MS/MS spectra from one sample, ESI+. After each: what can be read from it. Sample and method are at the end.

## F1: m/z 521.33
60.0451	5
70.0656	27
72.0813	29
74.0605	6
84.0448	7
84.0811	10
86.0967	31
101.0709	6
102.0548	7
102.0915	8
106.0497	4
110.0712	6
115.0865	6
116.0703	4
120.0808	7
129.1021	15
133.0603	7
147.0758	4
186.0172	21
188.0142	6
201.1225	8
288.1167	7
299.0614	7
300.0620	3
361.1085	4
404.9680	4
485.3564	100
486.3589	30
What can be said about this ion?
Small ions: 120.0808 C8H10N+, 115.0865 C5H11N2O+, 110.0712 C5H8N3+, 102.0915 C5H12NO+, 102.0548 C4H8NO2+, 101.0709 C4H9N2O+, 86.0967 C5H12N+, 84.0811 C5H10N+, 84.0448 C4H6NO+, 74.0605 C3H8NO+, 72.0813 C4H10N+, 70.0656 C4H8N+. Elutes at 493 s.

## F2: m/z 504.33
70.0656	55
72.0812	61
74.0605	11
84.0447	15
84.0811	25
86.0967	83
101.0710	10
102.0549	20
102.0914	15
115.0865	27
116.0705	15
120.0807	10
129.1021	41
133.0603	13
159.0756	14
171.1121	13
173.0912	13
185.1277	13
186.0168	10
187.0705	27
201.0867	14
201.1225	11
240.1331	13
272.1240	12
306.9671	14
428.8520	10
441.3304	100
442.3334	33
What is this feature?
Small ions: 120.0807 C8H10N+, 116.0705 C5H10NO2+, 115.0865 C5H11N2O+, 102.0914 C5H12NO+, 102.0549 C4H8NO2+, 101.0710 C4H9N2O+, 86.0967 C5H12N+, 84.0811 C5H10N+, 84.0447 C4H6NO+, 74.0605 C3H8NO+, 72.0812 C4H10N+, 70.0656 C4H8N+. Elutes at 491 s.

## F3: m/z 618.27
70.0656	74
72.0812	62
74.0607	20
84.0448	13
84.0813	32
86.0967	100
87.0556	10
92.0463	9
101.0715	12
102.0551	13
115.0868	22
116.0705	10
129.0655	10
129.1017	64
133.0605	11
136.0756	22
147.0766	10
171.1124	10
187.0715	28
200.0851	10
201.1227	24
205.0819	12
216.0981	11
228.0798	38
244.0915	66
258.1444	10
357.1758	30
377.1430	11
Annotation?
Small ions: 147.0766 C5H11N2O3+, 129.0655 C5H9N2O2+, 116.0705 C5H10NO2+, 115.0868 C5H11N2O+, 102.0551 C4H8NO2+, 101.0715 C4H9N2O+, 87.0556 C3H7N2O+, 86.0967 C5H12N+, 84.0813 C5H10N+, 84.0448 C4H6NO+, 74.0607 C3H8NO+, 72.0812 C4H10N+, 70.0656 C4H8N+. Elutes at 491 s.

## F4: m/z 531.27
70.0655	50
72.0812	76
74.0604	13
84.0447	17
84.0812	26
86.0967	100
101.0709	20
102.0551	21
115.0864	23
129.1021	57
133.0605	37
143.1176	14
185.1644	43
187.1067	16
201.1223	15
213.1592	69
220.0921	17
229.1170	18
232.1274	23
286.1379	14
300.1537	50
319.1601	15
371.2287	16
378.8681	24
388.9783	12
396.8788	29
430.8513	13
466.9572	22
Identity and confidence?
Small ions: 115.0864 C5H11N2O+, 102.0551 C4H8NO2+, 101.0709 C4H9N2O+, 86.0967 C5H12N+, 84.0812 C5H10N+, 84.0447 C4H6NO+, 74.0604 C3H8NO+, 72.0812 C4H10N+, 70.0655 C4H8N+. Elutes at 487 s.

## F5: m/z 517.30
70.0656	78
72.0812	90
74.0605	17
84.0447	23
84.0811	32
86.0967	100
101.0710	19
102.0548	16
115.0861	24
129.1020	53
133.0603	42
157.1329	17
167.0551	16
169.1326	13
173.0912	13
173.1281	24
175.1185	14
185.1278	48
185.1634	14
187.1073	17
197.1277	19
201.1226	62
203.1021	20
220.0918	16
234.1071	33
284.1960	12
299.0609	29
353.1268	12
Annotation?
Small ions: 102.0548 C4H8NO2+, 101.0710 C4H9N2O+, 86.0967 C5H12N+, 84.0811 C5H10N+, 84.0447 C4H6NO+, 74.0605 C3H8NO+, 72.0812 C4H10N+, 70.0656 C4H8N+. Elutes at 485 s.

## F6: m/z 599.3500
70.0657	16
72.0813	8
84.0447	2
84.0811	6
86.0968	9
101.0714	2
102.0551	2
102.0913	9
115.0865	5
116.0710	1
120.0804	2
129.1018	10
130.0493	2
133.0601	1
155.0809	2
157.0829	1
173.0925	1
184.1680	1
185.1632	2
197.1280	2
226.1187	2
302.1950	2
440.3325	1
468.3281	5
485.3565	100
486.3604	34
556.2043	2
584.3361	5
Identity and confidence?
Small ions: 86.0968 C5H12N+, 84.0811 C5H10N+, 72.0813 C4H10N+, 70.0657 C4H8N+. Elutes at 486 s.

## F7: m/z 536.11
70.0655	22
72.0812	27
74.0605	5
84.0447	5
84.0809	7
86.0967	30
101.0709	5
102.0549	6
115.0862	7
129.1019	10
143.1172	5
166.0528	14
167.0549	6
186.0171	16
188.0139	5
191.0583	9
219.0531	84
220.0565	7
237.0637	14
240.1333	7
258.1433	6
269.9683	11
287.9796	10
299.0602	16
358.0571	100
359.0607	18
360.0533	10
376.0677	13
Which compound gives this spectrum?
Small ions: 115.0862 C5H11N2O+, 102.0549 C4H8NO2+, 86.0967 C5H12N+, 84.0809 C5H10N+, 84.0447 C4H6NO+, 72.0812 C4H10N+, 70.0655 C4H8N+. Elutes at 493 s.

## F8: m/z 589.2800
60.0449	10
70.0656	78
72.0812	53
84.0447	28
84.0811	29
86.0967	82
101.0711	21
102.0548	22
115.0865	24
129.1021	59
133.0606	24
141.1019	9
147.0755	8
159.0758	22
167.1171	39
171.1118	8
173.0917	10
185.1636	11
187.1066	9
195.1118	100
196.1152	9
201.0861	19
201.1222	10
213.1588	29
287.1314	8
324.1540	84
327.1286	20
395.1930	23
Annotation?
Small ions: 115.0865 C5H11N2O+, 102.0548 C4H8NO2+, 101.0711 C4H9N2O+, 86.0967 C5H12N+, 84.0811 C5H10N+, 84.0447 C4H6NO+, 72.0812 C4H10N+, 70.0656 C4H8N+, 60.0449 C2H6NO+. Elutes at 489 s.

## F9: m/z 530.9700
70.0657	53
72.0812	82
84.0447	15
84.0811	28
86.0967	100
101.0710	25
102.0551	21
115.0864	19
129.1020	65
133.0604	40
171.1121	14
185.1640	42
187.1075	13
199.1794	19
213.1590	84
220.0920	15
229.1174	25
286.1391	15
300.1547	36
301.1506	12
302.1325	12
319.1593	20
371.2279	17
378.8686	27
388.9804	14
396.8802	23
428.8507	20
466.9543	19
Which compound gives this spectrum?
Small ions: 115.0864 C5H11N2O+, 102.0551 C4H8NO2+, 101.0710 C4H9N2O+, 86.0967 C5H12N+, 84.0811 C5H10N+, 84.0447 C4H6NO+, 72.0812 C4H10N+, 70.0657 C4H8N+. Elutes at 488 s.

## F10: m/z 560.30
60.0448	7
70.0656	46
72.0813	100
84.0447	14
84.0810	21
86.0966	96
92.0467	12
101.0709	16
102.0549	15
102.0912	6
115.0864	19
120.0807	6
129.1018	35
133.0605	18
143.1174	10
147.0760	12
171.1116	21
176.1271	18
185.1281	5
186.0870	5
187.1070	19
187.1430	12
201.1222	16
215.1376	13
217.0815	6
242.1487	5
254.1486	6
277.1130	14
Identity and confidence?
Small ions: 120.0807 C8H10N+, 115.0864 C5H11N2O+, 102.0549 C4H8NO2+, 101.0709 C4H9N2O+, 86.0966 C5H12N+, 84.0810 C5H10N+, 84.0447 C4H6NO+, 72.0813 C4H10N+, 70.0656 C4H8N+, 60.0448 C2H6NO+. Elutes at 490 s.

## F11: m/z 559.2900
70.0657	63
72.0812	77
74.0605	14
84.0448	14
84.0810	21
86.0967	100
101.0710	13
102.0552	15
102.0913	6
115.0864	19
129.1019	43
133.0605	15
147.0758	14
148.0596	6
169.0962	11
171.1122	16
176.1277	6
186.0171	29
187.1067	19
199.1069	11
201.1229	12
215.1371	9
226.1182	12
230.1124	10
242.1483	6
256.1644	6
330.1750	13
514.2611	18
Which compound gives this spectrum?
Small ions: 115.0864 C5H11N2O+, 102.0552 C4H8NO2+, 101.0710 C4H9N2O+, 86.0967 C5H12N+, 84.0810 C5H10N+, 84.0448 C4H6NO+, 74.0605 C3H8NO+, 72.0812 C4H10N+, 70.0657 C4H8N+. Elutes at 491 s.

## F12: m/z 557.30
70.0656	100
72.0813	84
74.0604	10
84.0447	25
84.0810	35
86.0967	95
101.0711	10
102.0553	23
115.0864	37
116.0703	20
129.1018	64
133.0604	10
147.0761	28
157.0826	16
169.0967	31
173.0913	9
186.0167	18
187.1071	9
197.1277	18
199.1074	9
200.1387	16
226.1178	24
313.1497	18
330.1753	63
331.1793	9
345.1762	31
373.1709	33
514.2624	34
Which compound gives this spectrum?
Small ions: 147.0761 C5H11N2O3+, 116.0703 C5H10NO2+, 115.0864 C5H11N2O+, 102.0553 C4H8NO2+, 101.0711 C4H9N2O+, 86.0967 C5H12N+, 84.0810 C5H10N+, 84.0447 C4H6NO+, 74.0604 C3H8NO+, 72.0813 C4H10N+, 70.0656 C4H8N+. Elutes at 491 s.

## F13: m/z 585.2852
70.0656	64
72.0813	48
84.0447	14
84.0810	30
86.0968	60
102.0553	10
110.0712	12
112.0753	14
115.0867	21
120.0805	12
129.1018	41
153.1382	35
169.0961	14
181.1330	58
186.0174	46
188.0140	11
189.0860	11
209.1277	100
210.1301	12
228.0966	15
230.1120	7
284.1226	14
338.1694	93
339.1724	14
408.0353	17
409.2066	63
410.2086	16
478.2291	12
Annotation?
Small ions: 120.0805 C8H10N+, 115.0867 C5H11N2O+, 110.0712 C5H8N3+, 102.0553 C4H8NO2+, 86.0968 C5H12N+, 84.0810 C5H10N+, 84.0447 C4H6NO+, 72.0813 C4H10N+, 70.0656 C4H8N+. Elutes at 493 s.

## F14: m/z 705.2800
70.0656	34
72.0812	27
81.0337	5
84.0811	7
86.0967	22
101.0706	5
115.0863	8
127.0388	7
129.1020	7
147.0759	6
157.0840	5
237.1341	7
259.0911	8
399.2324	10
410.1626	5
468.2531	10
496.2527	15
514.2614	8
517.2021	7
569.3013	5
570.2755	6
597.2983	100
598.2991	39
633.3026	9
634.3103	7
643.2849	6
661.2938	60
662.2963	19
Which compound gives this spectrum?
Small ions: 115.0863 C5H11N2O+, 101.0706 C4H9N2O+, 86.0967 C5H12N+, 84.0811 C5H10N+, 81.0337 C5H5O+, 72.0812 C4H10N+, 70.0656 C4H8N+. Elutes at 487 s.

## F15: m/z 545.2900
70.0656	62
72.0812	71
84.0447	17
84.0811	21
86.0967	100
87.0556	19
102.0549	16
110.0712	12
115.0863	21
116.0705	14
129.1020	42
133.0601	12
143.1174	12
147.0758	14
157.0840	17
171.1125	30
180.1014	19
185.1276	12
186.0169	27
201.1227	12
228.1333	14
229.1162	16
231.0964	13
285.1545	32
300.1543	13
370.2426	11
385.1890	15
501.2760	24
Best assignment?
Small ions: 116.0705 C5H10NO2+, 115.0863 C5H11N2O+, 110.0712 C5H8N3+, 102.0549 C4H8NO2+, 87.0556 C3H7N2O+, 86.0967 C5H12N+, 84.0811 C5H10N+, 84.0447 C4H6NO+, 72.0812 C4H10N+, 70.0656 C4H8N+. Elutes at 494 s.

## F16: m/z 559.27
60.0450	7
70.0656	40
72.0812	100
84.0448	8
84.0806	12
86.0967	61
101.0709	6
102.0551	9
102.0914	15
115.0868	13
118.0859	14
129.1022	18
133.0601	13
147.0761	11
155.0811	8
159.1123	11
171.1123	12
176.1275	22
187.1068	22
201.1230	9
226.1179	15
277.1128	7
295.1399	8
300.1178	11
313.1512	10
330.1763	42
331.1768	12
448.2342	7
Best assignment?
Small ions: 147.0761 C5H11N2O3+, 118.0859 C5H12NO2+, 115.0868 C5H11N2O+, 102.0914 C5H12NO+, 102.0551 C4H8NO2+, 101.0709 C4H9N2O+, 86.0967 C5H12N+, 84.0806 C5H10N+, 84.0448 C4H6NO+, 72.0812 C4H10N+, 70.0656 C4H8N+, 60.0450 C2H6NO+. Elutes at 488 s.

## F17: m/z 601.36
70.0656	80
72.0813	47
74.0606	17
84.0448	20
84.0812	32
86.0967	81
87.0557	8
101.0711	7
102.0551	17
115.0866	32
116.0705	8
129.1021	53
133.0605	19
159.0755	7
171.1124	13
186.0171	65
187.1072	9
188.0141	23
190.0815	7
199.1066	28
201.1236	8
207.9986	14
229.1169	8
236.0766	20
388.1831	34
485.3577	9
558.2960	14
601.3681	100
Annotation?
Small ions: 116.0705 C5H10NO2+, 115.0866 C5H11N2O+, 102.0551 C4H8NO2+, 101.0711 C4H9N2O+, 87.0557 C3H7N2O+, 86.0967 C5H12N+, 84.0812 C5H10N+, 84.0448 C4H6NO+, 74.0606 C3H8NO+, 72.0813 C4H10N+, 70.0656 C4H8N+. Elutes at 493 s.

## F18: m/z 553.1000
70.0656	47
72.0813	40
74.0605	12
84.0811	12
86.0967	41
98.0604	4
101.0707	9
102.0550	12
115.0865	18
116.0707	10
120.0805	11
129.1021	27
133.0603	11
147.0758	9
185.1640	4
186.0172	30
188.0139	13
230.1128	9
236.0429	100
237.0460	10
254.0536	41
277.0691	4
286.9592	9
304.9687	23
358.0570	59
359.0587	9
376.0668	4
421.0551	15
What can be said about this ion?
Small ions: 120.0805 C8H10N+, 116.0707 C5H10NO2+, 115.0865 C5H11N2O+, 102.0550 C4H8NO2+, 101.0707 C4H9N2O+, 86.0967 C5H12N+, 84.0811 C5H10N+, 74.0605 C3H8NO+, 72.0813 C4H10N+, 70.0656 C4H8N+. Elutes at 494 s.

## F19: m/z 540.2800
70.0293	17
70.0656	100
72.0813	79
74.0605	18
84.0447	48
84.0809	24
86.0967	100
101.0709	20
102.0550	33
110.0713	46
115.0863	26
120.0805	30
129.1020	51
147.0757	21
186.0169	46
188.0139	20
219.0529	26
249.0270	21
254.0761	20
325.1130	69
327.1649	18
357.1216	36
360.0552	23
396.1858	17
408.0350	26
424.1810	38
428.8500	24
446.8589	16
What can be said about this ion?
Small ions: 120.0805 C8H10N+, 115.0863 C5H11N2O+, 110.0713 C5H8N3+, 102.0550 C4H8NO2+, 101.0709 C4H9N2O+, 86.0967 C5H12N+, 84.0809 C5H10N+, 84.0447 C4H6NO+, 74.0605 C3H8NO+, 72.0813 C4H10N+, 70.0656 C4H8N+, 70.0293 C3H4NO+. Elutes at 492 s.

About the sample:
Species: Nostoc punctiforme
Mass spectrometer: Q Exactive
Preparation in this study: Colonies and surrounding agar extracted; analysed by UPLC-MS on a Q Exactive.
Sample: genotype: pks2 knockout; strain: ATCC 29133 (PCC 73102); extract: agar surrounding colonies
Study: Nostoc punctiforme ATCC 29133
Repository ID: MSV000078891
